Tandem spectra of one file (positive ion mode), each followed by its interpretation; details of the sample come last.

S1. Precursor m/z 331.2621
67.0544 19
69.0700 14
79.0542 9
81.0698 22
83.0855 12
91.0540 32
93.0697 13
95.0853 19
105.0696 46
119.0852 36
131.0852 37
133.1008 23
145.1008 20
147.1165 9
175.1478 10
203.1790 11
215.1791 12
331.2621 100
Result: Ion C22H35O2+, likely [M+H]+ of C22H34O2; structure open. Likely class: Fatty Acyls. RT = 423 s.
Peak assignments: 67.0544 C5H7+; 69.0700 C5H9+; 79.0542 C6H7+; 81.0698 C6H9+; 83.0855 C6H11+; 91.0540 C7H7+; 93.0697 C7H9+; 95.0853 C7H11+; 105.0696 C8H9+; 119.0852 C9H11+; 131.0852 C10H11+; 133.1008 C10H13+; 145.1008 C11H13+; 147.1165 C11H15+; 175.1478 C13H19+; 203.1790 C15H23+; 215.1791 C16H23+; 331.2621 precursor

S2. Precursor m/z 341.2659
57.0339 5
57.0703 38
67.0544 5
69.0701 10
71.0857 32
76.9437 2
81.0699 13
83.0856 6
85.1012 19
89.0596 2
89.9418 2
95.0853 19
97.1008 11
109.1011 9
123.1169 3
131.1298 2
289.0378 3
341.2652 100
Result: Tentatively Triethylene Glycol Monododecyl Ether, CCCCCCCCCCCCOCCOCCOCCO or a related isomer (C18H38O4, [M+Na]+). Likely class: Organooxygen compounds. Another ion of the same compound would help confirm this. RT = 424 s.
Peak assignments: 57.0339 C3H5O+; 57.0703 C4H9+; 67.0544 C5H7+; 69.0701 C5H9+; 71.0857 C5H11+; 81.0699 C6H9+; 83.0856 C6H11+; 85.1012 C6H13+; 95.0853 C7H11+; 97.1008 C7H13+; 109.1011 C8H13+; 123.1169 C9H15+; 341.2652 precursor

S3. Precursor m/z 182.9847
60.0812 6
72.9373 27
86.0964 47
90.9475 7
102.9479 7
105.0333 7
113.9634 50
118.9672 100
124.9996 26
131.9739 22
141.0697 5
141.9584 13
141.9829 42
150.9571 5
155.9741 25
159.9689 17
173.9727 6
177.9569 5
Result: Reads as inorganic or metal-containing ion. RT = 424 s

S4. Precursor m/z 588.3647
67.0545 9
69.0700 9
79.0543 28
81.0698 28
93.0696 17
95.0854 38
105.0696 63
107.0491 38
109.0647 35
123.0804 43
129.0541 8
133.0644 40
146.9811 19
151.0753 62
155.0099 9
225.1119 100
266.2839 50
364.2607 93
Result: Tentative composition C30H55NO8P+. Another ion of the same compound would help confirm this. RT = 425 s.
Peak assignments: 67.0545 C5H7+; 69.0700 C5H9+; 79.0543 C6H7+; 81.0698 C6H9+; 93.0696 C7H9+; 95.0854 C7H11+; 105.0696 C8H9+; 107.0491 C7H7O+; 109.0647 C7H9O+; 123.0804 C8H11O+; 129.0541 C6H9O3+; 133.0644 C9H9O+; 151.0753 C9H11O2+; 155.0099 C3H8O5P+; 225.1119 C12H17O4+; 266.2839 C18H36N+; 364.2607 C18H39NO4P+

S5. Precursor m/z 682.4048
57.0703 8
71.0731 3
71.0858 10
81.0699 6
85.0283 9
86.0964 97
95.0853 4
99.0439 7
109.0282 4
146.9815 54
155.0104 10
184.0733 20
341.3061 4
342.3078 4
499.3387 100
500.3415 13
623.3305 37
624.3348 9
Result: Ion C34H62NNaO9P+, likely [M+Na]+ of C34H62NO9P; structure open. RT = 425 s.
Peak assignments: 57.0703 C4H9+; 71.0858 C5H11+; 81.0699 C6H9+; 85.0283 C4H5O2+; 86.0964 C5H12N+; 95.0853 C7H11+; 99.0439 C5H7O2+; 146.9815 C2H5NaO4P+; 623.3305 C31H53NaO9P+ (loss of C3H9N)

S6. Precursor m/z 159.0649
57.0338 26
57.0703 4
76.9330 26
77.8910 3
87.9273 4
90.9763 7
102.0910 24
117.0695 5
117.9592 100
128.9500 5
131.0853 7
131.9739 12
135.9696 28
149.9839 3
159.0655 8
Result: Reads as inorganic or metal-containing ion. A better scan would help confirm this. RT = 426 s

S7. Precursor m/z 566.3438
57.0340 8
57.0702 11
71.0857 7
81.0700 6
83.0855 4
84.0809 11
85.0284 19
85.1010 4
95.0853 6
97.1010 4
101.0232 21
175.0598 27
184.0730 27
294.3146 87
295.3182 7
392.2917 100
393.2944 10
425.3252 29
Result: Tentative composition C27H53NO9P+. RT = 426 s.
Peak assignments: 57.0340 C3H5O+; 57.0702 C4H9+; 71.0857 C5H11+; 81.0700 C6H9+; 83.0855 C6H11+; 84.0809 C5H10N+; 85.0284 C4H5O2+; 85.1010 C6H13+; 95.0853 C7H11+; 97.1010 C7H13+; 101.0232 C4H5O3+; 175.0598 C7H11O5+; 184.0730 C5H15NO4P+; 294.3146 C20H40N+; 392.2917 C20H43NO4P+; 425.3252 C25H45O5+

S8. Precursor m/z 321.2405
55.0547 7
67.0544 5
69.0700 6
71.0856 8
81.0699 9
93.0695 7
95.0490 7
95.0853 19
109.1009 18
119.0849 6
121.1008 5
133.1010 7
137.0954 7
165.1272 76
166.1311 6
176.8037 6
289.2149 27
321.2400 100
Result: Losses from the precursor: CH4O to 289.2149. Low-mass fragments fit 165.1272 C11H17O+, 133.1010 C10H13+, 121.1008 C9H13+, 119.0849 C9H11+, 109.1009 C8H13+, 95.0853 C7H11+, 95.0490 C6H7O+, 93.0695 C7H9+, 81.0699 C6H9+, 71.0856 C5H11+, 69.0700 C5H9+, 67.0544 C5H7+, 55.0547 C4H7+. Tentative formulas, best first: C20H33O3+ (score 0.44, explains 92%). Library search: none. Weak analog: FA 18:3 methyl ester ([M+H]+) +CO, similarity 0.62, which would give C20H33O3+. RT = 427 s

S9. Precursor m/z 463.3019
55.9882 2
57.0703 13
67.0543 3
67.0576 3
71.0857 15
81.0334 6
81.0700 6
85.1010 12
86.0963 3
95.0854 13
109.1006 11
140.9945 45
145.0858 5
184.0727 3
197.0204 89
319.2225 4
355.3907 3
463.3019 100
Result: Tentative composition C25H44NaO6+. Another ion of the same compound would help confirm this. RT = 428 s.
Peak assignments: 57.0703 C4H9+; 71.0857 C5H11+; 81.0334 C5H5O+; 81.0700 C6H9+; 85.1010 C6H13+; 95.0854 C7H11+; 109.1006 C8H13+; 145.0858 C7H13O3+; 319.2225 C18H32NaO3+; 463.3019 precursor

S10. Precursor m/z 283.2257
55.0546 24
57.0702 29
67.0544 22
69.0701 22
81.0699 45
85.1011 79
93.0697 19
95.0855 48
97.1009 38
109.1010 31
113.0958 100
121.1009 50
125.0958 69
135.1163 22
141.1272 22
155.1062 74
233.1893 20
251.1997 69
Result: A weak lead: FA 16:2;O methyl ester, C17H30O3, [M+H]+. RT = 429 s.
Peak assignments: 55.0546 C4H7+; 57.0702 C4H9+; 67.0544 C5H7+; 69.0701 C5H9+; 81.0699 C6H9+; 85.1011 C6H13+; 93.0697 C7H9+; 95.0855 C7H11+; 97.1009 C7H13+; 109.1010 C8H13+; 113.0958 C7H13O+; 121.1009 C9H13+; 125.0958 C8H13O+; 135.1163 C10H15+; 141.1272 C9H17O+; 155.1062 C9H15O2+; 233.1893 C16H25O+ (loss of CH6O2); 251.1997 C16H27O2+ (loss of CH4O)

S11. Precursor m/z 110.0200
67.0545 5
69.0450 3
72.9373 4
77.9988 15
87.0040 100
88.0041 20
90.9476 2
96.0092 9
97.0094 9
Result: Likely magnesium adduct ion: MgC2H4N3O+. A better scan would help confirm this. RT = 429 s

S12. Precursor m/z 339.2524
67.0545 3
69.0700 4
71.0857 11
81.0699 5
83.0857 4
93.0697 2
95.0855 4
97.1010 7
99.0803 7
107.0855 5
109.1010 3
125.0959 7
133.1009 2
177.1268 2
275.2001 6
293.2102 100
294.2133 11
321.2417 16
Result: A weak lead: FA 18:3;O2 ethyl ester, C20H34O4, [M+H]+. RT = 430 s.
Peak assignments: 71.0857 C5H11+; 81.0699 C6H9+; 83.0857 C6H11+; 97.1010 C7H13+; 99.0803 C6H11O+; 107.0855 C8H11+; 125.0959 C8H13O+; 275.2001 C18H27O2+ (loss of C2H8O2); 293.2102 C18H29O3+ (loss of C2H6O); 321.2417 C20H33O3+ (loss of H2O)

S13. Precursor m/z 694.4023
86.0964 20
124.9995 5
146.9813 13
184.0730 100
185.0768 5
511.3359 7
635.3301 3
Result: Tentative composition C35H62NNaO9P+. RT = 430 s.
Peak assignments: 86.0964 C5H12N+; 146.9813 C2H5NaO4P+

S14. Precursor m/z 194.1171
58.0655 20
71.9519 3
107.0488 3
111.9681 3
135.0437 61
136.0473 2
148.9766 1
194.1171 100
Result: [M]+ of C11H16NO2; best candidate, uncertain: (4-carboxyphenyl)methyl-trimethylazanium, C[N+](C)(C)Cc1ccc(C(=O)O)cc1. RT = 430 s.
Peak assignments: 58.0655 C3H8N+; 107.0488 C7H7O+ (loss of C4H9NO); 135.0437 C8H7O2+ (loss of C3H9N); 194.1171 precursor
Candidates for C11H16NO2 [M]+, with the chance of each: (4-carboxyphenyl)methyl-trimethylazanium, C[N+](C)(C)Cc1ccc(C(=O)O)cc1 58%; (3-carboxyphenyl)methyl-trimethylazanium, C[N+](C)(C)Cc1cccc(C(=O)O)c1 6%; other 36%

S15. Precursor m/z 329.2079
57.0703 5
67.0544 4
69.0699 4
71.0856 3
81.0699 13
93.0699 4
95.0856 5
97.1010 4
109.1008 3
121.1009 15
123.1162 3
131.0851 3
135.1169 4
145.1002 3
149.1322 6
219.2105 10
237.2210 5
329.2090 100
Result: Tentative composition C19H30NaO3+. A better scan would help confirm this. RT = 431 s.
Peak assignments: 57.0703 C4H9+; 67.0544 C5H7+; 69.0699 C5H9+; 71.0856 C5H11+; 81.0699 C6H9+; 93.0699 C7H9+; 95.0856 C7H11+; 97.1010 C7H13+; 109.1008 C8H13+; 121.1009 C9H13+; 123.1162 C9H15+; 131.0851 C10H11+; 135.1169 C10H15+; 145.1002 C11H13+; 149.1322 C11H17+; 219.2105 C16H27+; 237.2210 C16H29O+ (loss of C3HNaO2); 329.2090 precursor
Candidates for C19H30O3 [M+Na]+, with the chance of each: CC12CC(O)C3C(CCC4CC(O)CCC43C)C1CCC2=O 20%; 3beta,7alpha-dihydroxy-5alpha-androstan-17-one, CC12CCC3C(C(O)CC4CC(O)CCC43C)C1CCC2=O 8%; other 72%

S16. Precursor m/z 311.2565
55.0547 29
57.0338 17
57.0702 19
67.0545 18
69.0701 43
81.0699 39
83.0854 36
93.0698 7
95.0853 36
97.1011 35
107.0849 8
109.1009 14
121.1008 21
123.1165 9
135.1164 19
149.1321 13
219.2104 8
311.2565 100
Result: A weak lead: MG 16:1, C19H36O4, [M+H-H2O]+. RT = 432 s.
Peak assignments: 55.0547 C4H7+; 57.0338 C3H5O+; 57.0702 C4H9+; 67.0545 C5H7+; 69.0701 C5H9+; 81.0699 C6H9+; 83.0854 C6H11+; 93.0698 C7H9+; 95.0853 C7H11+; 97.1011 C7H13+; 107.0849 C8H11+; 109.1009 C8H13+; 121.1008 C9H13+; 123.1165 C9H15+; 135.1164 C10H15+; 149.1321 C11H17+; 219.2104 C16H27+ (loss of C3H8O3); 311.2565 precursor

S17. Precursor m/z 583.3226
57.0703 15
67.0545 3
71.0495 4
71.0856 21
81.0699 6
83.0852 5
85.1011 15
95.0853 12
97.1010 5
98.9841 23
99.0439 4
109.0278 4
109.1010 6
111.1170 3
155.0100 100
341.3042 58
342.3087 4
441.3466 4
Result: Likely the lipid LPI 18:0 (C27H53O12P, [M+H-H2O]+). RT = 433 s.
Peak assignments: 57.0703 C4H9+; 71.0856 C5H11+; 81.0699 C6H9+; 83.0852 C6H11+; 85.1011 C6H13+; 95.0853 C7H11+; 97.1010 C7H13+; 98.9841 H4O4P+; 109.0278 C6H5O2+; 109.1010 C8H13+; 155.0100 C3H8O5P+; 341.3042 C21H41O3+

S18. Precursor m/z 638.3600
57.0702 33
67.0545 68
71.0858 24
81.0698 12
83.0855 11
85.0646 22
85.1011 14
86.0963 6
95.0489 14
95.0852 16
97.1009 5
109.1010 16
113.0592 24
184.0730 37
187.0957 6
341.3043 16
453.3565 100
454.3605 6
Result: Low-mass fragments fit 109.1010 C8H13+, 97.1009 C7H13+, 95.0852 C7H11+, 95.0489 C6H7O+, 86.0963 C5H12N+, 85.1011 C6H13+, 85.0646 C5H9O+, 83.0855 C6H11+, 81.0698 C6H9+, 71.0858 C5H11+, 67.0545 C5H7+, 57.0702 C4H9+. No formula scored well. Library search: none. RT = 435 s

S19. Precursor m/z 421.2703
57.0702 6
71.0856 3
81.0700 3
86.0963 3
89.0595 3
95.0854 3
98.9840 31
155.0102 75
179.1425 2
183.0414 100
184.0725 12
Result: Tentative composition C21H42O6P+. RT = 436 s.
Peak assignments: 57.0702 C4H9+; 98.9840 H4O4P+; 155.0102 C3H8O5P+; 183.0414 C5H12O5P+

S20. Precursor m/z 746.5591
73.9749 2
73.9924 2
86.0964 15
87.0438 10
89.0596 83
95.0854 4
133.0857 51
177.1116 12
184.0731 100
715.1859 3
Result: Low-mass fragments fit 133.0857 C6H13O3+, 89.0596 C4H9O2+, 87.0438 C4H7O2+, 86.0964 C5H12N+. Commonly read as 133.0857 (polyethylene glycol unit), 89.0596 (polyethylene glycol unit), though other structures fit. No formula scored well. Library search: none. RT = 436 s

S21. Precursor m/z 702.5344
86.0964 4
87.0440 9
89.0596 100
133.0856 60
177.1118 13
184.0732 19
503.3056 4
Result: Ion C35H76NO12+, likely [M+NH4]+ of C35H72O12; structure open. RT = 437 s.
Peak assignments: 87.0440 C4H7O2+; 89.0596 C4H9O2+; 133.0856 C6H13O3+; 177.1118 C8H17O4+; 184.0732 C9H12O4+•
Candidates for C35H72O12 [M+NH4]+, with the chance of each: CCCCCCCCCCCCCOCCOCCOCCOCCOCCOCCOCCOCCOCCOCCOCCO 46%; CC(C)CCCCCCCCCCOCCOCCOCCOCCOCCOCCOCCOCCOCCOCCOCCO 4%; other 50%

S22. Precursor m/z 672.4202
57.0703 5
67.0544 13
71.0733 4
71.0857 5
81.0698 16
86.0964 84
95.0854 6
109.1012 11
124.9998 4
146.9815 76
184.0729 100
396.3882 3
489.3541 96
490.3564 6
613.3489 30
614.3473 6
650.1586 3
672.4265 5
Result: Tentative composition C33H64NNaO9P+. RT = 438 s.
Peak assignments: 57.0703 C4H9+; 67.0544 C5H7+; 71.0857 C5H11+; 81.0698 C6H9+; 86.0964 C5H12N+; 95.0854 C7H11+; 109.1012 C8H13+; 146.9815 C2H5NaO4P+; 489.3541 C28H50NaO5+; 613.3489 C30H55NaO9P+ (loss of C3H9N); 672.4265 precursor

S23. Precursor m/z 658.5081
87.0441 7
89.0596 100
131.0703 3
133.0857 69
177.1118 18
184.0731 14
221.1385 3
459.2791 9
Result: Ion C33H72NO11+, likely [M+NH4]+ of C33H68O11; structure open. Likely class: Organooxygen compounds. RT = 439 s.
Peak assignments: 87.0441 C4H7O2+; 89.0596 C4H9O2+; 133.0857 C6H13O3+; 177.1118 C8H17O4+; 184.0731 C9H12O4+•; 459.2791 C20H43O11+
Candidates for C33H68O11 [M+NH4]+, with the chance of each: C13-Alcohol-10-ethoxylate, CCCCCCCCCCCCCOCCOCCOCCOCCOCCOCCOCCOCCOCCOCCO 23%; CCCCCCCCCCCC(C)OCCOCCOCCOCCOCCOCCOCCOCCOCCOCCO 20%; CC(C)CCCCCCCCCCOCCOCCOCCOCCOCCOCCOCCOCCOCCOCCO 5%; other 52%

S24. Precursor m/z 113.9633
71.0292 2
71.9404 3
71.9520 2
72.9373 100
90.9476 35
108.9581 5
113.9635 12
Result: Likely iron adduct ion: FeC2H4NO+. RT = 439 s

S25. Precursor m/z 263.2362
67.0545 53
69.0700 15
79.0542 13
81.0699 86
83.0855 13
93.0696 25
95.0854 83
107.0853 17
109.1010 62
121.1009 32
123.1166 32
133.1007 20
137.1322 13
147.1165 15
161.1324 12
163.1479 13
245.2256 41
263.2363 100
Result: The ion is C18H31O+. RT = 440 s.
Peak assignments: 67.0545 C5H7+; 69.0700 C5H9+; 79.0542 C6H7+; 81.0699 C6H9+; 83.0855 C6H11+; 93.0696 C7H9+; 95.0854 C7H11+; 107.0853 C8H11+; 109.1010 C8H13+; 121.1009 C9H13+; 123.1166 C9H15+; 133.1007 C10H13+; 137.1322 C10H17+; 147.1165 C11H15+; 161.1324 C12H17+; 163.1479 C12H19+; 245.2256 C18H29+ (loss of H2O); 263.2363 precursor

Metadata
Species: Mus musculus
Acquired on: Q Exactive
Preparation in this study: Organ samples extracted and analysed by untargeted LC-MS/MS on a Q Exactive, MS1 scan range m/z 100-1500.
Sex: female
Material: thymus
Title: ABX 3D Mouse Plates 22-28
